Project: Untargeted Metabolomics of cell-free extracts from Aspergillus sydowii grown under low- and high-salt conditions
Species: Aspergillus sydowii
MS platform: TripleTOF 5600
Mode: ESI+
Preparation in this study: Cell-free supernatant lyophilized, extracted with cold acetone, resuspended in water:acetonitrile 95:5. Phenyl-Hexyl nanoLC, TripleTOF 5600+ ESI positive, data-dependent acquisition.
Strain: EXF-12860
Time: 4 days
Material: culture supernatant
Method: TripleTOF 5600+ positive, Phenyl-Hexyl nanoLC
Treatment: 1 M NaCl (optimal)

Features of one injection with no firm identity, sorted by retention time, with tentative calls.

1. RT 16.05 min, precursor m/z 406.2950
243.132:10
307.241:17 [C23H31+ loss of CH9NO4]
317.227:28 [C24H29+ loss of H11NO4]
335.238:100 [C24H31O+ loss of H9NO3]
352.260:26
353.248:78 [C24H33O2+ loss of 2 H2O + NH3]
370.272:60 [C24H36NO2+ loss of 2 H2O]
388.290:66
389.271:13 [C24H37O4+ loss of NH3]
406.300:46 [precursor]
Call: Ion C24H40NO4+, likely [M+H]+ of C24H39NO4; structure open. Likely class: Steroids and steroid derivatives.
Possible structures for C24H39NO4 [M+H]+ (probability): 0.15 CC(CCC(N)=O)C1CCC2C3C(=O)CC4CC(O)CCC4(C)C3CC(O)C12C (in silico); 0.85 something else

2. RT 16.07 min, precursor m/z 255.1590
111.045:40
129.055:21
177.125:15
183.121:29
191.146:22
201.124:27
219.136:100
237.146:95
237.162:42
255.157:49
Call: Ion C14H23O4+, likely [M+H]+ of C14H22O4; structure open.

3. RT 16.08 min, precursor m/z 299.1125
83.050:8 [C5H7O+]
202.109:5
227.092:100 [C11H15O5+ loss of C3H4O2]
242.208:3
267.013:3
281.051:12
281.104:14 [C14H17O6+ loss of H2O]
283.050:20
283.064:11
Call: Tentative composition C14H19O7+. This ion alone may not settle the call.

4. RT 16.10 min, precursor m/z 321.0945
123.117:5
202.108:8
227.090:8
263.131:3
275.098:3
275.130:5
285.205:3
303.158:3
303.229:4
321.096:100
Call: Ion formula C14H18NaO7+; adduct and structure open. This ion alone may not settle the call.

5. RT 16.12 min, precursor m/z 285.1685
185.131:20
203.144:17 [C14H19O+ loss of CH6O4]
221.151:35
231.140:37 [C15H19O2+ loss of 3 H2O]
239.080:12
249.149:100 [C15H21O3+ loss of 2 H2O]
267.108:13
267.144:17
267.179:19
285.173:21 [precursor]
Call: Tentative composition C15H25O5+.

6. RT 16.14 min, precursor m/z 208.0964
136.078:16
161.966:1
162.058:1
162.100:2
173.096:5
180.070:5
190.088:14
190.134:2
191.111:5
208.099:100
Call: Ion formula C11H14NO3+; adduct and structure open. This scan alone may not settle the call.

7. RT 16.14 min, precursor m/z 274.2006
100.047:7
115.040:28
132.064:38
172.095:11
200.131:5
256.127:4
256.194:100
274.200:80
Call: Ion formula C14H28NO4+; adduct and structure open. This scan alone may not settle the call.

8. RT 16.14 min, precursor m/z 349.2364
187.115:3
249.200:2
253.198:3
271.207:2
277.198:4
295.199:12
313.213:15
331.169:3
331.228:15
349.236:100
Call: Ion C21H33O4+, likely [M+H]+ of C21H32O4; structure open.

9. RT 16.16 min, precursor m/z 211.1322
133.101:26 [C10H13+ loss of C2H6O3]
147.116:6 [C11H15+ loss of CH2O2 + H2O]
151.112:25 [C10H15O+ loss of C2H4O2]
155.069:7
165.133:4
169.059:4
175.114:10
183.119:4
193.122:35 [C12H17O2+ loss of H2O]
211.133:100 [precursor]
Call: Ion formula C12H19O3+; adduct and structure open. This scan alone may not settle the call.

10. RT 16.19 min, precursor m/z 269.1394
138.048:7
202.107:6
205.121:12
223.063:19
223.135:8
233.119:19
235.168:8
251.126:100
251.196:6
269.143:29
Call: Ion formula C14H21O5+; adduct and structure open. This scan alone may not settle the call.

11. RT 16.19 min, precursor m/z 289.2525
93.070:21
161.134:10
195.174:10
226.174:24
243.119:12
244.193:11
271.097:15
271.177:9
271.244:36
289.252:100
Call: Ion formula C20H33O+; adduct and structure open.

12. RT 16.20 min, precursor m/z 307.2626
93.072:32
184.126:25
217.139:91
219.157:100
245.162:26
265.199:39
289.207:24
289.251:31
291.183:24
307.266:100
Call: Tentative composition C20H35O2+. Much of the strong signal is not assigned to this ion.

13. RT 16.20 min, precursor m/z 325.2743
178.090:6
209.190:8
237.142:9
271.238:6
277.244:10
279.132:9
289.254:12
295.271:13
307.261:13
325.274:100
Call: Tentative composition C20H37O3+.

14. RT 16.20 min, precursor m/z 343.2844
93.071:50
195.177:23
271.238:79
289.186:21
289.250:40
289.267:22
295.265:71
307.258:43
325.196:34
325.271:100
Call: Ion formula C20H39O4+; adduct and structure open.

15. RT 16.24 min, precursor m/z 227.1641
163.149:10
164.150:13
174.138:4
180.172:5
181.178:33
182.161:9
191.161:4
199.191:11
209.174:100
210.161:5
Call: Ion formula C13H23O3+; adduct and structure open. This ion alone may not settle the call.

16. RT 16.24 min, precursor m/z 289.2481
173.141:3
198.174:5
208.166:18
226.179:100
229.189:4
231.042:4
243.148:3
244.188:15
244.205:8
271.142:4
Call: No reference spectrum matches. Tentative formulas, best first: C15H33N2O3+ 0.32.

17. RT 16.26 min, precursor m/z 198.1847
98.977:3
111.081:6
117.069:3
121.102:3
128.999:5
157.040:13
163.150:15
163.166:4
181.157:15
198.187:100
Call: Tentative composition C12H24NO+.

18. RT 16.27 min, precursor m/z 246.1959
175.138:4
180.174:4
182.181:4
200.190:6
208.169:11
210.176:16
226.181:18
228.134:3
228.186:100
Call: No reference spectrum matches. No formula scored well. Mass differences fit H2O to 228.186, 2 H2O to 210.176.

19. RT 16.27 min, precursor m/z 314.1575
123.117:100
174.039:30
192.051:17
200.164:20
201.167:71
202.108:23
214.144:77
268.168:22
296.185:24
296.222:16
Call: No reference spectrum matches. No formula scored well. Small ions: 123.117 C9H15+.

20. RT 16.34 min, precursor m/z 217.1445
69.072:24
111.118:77 [C8H15+]
129.070:20 [C10H9+ loss of CH12O4]
129.129:33
141.092:100 [C8H13O2+ loss of C3H8O2]
155.070:20 [C8H11O3+ loss of C3H10O]
171.144:13
173.078:42
199.173:23
217.141:55
Call: Tentative composition C11H21O4+. This ion alone may not settle the call.

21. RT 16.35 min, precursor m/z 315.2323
143.087:6 [C11H11+]
187.112:8 [C13H15O+]
197.132:7 [C15H17+]
215.144:23 [C15H19O+]
223.148:16
229.155:12
279.212:36 [C21H27+ loss of 2 H2O]
281.048:4
297.223:100 [C21H29O+ loss of H2O]
315.233:99 [precursor]
Call: Ion C21H31O2+, likely [M+H]+ of C21H30O2; structure open.
Possible structures (probability): 0.31 16-Dehydropregnenolone, CC(=O)C1=CCC2C3CC=C4CC(O)CCC4(C)C3CCC12C as [M+H]+; 0.10 Alfaxalone, CC(=O)C1CCC2C3CCC4CC(O)CCC4(C)C3C(=O)CC12C as [M+H-H2O]+; 0.59 something else

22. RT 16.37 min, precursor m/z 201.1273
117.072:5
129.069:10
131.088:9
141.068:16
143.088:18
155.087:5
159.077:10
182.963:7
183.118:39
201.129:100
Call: Tentative composition C14H17O+.

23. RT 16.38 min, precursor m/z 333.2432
189.129:12 [C13H17O+]
215.146:31
223.148:11
229.160:12 [C16H21O+]
279.217:24
297.224:93 [C21H29O+ loss of 2 H2O]
315.142:9
315.199:13
315.236:33
333.243:100 [precursor]
Call: Ion C21H33O3+, likely [M+H]+ of C21H32O3; structure open. Likely class: Steroids and steroid derivatives.
Possible structures for C21H32O3 [M+H]+ (probability): 0.25 17alpha-hydroxypregnenolone, CC(=O)C1(O)CCC2C3CC=C4CC(O)CCC4(C)C3CCC21C; 0.12 Alfaxalone, CC(=O)C1CCC2C3CCC4CC(O)CCC4(C)C3C(=O)CC12C; 0.08 CC(=O)C1CCC2C3CC4OC45CC(O)CCC5(C)C3CCC12C; 0.55 something else

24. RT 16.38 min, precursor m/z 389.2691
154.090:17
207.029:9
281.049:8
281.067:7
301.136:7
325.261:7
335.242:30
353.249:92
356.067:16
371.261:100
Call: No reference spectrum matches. No formula scored well. Mass differences fit H2O to 371.261, 2 H2O to 353.249.

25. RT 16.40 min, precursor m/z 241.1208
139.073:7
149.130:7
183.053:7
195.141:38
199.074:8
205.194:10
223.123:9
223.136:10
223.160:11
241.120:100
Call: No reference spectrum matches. No formula scored well. Mass differences fit C3H6 to 199.074.

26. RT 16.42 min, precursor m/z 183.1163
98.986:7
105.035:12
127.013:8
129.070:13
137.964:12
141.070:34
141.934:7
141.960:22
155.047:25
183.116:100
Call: Tentative composition C14H15+. This ion alone may not settle the call.

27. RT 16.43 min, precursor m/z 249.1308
75.026:13 [C3H7S+]
91.056:4 [C7H7+]
129.070:7 [C10H9+]
131.055:4
155.086:3
157.103:22 [C12H13+ loss of C3H8OS]
203.143:4 [C14H19O+ loss of CH2S]
207.083:100 [C12H15OS+ loss of C3H6]
231.125:15
249.131:81 [precursor]
Call: Tentative composition C15H21OS+.

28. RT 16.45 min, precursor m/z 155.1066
67.056:48
81.071:18 [C6H9+ loss of C3H6O2]
91.053:10 [C7H7+ loss of C2H8O2]
95.086:17 [C7H11+ loss of C2H4O2]
109.102:97 [C8H13+ loss of CH2O2]
111.081:8 [C7H11O+ loss of C2H4O]
119.087:10 [C9H11+ loss of 2 H2O]
127.033:11
137.094:9
155.108:100 [precursor]
Call: Ion C9H15O2+, likely [M+H]+ of C9H14O2; structure open. This scan alone may not settle the call.

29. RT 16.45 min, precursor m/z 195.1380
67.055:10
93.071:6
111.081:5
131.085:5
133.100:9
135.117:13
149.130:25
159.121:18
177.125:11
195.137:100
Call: Ion formula C12H19O2+; adduct and structure open. This scan alone may not settle the call.

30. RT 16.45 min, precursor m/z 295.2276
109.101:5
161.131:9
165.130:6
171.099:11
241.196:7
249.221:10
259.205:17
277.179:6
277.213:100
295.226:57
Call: Ion C18H31O3+, likely [M+H]+ of C18H30O3; structure open.

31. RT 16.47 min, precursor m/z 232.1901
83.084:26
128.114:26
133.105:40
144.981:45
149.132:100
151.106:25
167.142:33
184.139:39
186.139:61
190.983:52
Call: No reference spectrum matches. No formula scored well. Small ions: 83.084 C6H11+.

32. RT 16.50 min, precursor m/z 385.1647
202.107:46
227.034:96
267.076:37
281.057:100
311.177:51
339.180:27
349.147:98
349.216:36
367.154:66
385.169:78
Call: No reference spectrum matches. No formula scored well. Mass differences fit H2O to 367.154.

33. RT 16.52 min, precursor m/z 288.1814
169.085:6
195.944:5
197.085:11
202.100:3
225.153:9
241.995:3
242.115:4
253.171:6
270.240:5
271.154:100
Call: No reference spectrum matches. Tentative formulas, best first: C14H26NO5+ 0.58. If C14H26NO5+: main product ions: 271.154 C14H23O5+, 169.085 C9H13O3+. Mass differences fit NH3 to 271.154.

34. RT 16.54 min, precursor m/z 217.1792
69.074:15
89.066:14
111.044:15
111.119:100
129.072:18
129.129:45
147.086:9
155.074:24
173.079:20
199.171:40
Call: Ion formula C12H25O3+; adduct and structure open. This ion alone may not settle the call.
